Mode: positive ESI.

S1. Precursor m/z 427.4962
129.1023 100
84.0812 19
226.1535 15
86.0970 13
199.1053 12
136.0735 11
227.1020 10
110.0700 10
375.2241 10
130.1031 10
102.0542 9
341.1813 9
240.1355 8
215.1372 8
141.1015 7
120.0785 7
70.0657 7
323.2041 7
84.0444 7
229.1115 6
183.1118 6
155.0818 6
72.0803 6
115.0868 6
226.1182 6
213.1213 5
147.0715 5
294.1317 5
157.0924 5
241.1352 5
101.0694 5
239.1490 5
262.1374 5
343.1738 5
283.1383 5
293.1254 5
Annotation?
Small ions: 115.0868 C5H11N2O+, 102.0542 C4H8NO2+, 86.0970 C5H12N+, 84.0812 C5H10N+, 84.0444 C4H6NO+, 72.0803 C4H10N+, 70.0657 C4H8N+. tR 2.6 min.

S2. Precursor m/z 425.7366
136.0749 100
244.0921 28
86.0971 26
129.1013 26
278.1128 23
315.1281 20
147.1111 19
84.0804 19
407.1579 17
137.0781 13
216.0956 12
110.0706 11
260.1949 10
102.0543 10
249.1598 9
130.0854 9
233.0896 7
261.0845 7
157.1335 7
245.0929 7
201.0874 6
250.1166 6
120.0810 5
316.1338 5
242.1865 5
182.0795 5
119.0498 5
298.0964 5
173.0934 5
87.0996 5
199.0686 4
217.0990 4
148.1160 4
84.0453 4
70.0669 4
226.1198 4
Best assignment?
Small ions: 110.0706 C5H8N3+, 102.0543 C4H8NO2+, 86.0971 C5H12N+, 84.0804 C5H10N+. tR 2.6 min.

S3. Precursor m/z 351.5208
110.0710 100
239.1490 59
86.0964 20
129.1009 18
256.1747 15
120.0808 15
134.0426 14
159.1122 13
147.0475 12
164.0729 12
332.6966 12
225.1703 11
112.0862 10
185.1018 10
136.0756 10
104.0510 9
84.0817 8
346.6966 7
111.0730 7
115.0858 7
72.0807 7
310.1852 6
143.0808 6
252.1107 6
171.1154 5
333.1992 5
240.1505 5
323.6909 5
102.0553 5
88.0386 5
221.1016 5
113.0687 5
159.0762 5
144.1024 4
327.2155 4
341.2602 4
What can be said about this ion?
Small ions: 143.0808 C6H11N2O2+, 115.0858 C5H11N2O+, 112.0862 C5H10N3+, 102.0553 C4H8NO2+, 86.0964 C5H12N+, 84.0817 C5H10N+, 72.0807 C4H10N+. tR 2.7 min.

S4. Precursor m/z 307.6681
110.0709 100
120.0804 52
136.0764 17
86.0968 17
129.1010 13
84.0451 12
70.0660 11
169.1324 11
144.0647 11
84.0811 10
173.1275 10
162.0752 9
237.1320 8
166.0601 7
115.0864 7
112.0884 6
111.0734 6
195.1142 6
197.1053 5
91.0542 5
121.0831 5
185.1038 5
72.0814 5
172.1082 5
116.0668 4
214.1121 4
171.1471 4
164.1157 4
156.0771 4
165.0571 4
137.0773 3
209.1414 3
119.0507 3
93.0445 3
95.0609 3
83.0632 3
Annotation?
Small ions: 91.0542 C7H7+, 86.0968 C5H12N+, 84.0811 C5H10N+, 84.0451 C4H6NO+, 70.0660 C4H8N+. tR 2.6 min.

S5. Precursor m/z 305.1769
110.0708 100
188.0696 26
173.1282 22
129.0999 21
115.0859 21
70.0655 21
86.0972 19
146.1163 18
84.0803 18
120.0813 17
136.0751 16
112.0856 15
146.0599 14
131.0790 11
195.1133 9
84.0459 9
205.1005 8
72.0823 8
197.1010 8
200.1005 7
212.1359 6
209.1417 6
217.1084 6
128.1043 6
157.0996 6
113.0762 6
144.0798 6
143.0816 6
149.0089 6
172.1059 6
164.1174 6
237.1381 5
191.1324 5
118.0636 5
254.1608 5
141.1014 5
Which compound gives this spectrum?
Small ions: 164.1174 C9H14N3+, 86.0972 C5H12N+, 84.0803 C5H10N+, 70.0655 C4H8N+. tR 2.6 min.

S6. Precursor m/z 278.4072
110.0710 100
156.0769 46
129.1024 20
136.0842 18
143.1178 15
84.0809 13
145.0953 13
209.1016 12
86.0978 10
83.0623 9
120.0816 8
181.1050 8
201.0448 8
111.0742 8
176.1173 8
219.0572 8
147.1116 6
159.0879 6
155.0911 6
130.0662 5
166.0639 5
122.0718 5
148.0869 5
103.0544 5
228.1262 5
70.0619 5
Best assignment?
No annotation. tR 2.4 min.

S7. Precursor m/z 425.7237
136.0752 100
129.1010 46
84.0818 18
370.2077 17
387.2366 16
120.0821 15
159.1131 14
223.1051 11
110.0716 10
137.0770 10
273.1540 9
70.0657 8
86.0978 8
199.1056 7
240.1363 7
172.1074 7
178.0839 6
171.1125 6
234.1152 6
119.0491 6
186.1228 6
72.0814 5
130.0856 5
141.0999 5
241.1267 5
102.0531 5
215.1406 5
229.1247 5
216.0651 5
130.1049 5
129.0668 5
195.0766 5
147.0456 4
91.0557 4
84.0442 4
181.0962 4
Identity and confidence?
Small ions: 72.0814 C4H10N+, 70.0657 C4H8N+. tR 2.6 min.

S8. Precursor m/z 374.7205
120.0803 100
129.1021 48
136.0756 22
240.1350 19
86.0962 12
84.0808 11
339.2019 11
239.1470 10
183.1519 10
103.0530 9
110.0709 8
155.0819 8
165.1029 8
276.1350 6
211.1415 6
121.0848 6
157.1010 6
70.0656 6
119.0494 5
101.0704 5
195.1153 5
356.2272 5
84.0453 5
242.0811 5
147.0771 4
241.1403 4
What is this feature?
Small ions: 157.1010 C12H13+, 101.0704 C4H9N2O+, 86.0962 C5H12N+, 84.0808 C5H10N+, 70.0656 C4H8N+. tR 2.5 min.

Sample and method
Organism: Mus musculus
Acquired on: impact
Method: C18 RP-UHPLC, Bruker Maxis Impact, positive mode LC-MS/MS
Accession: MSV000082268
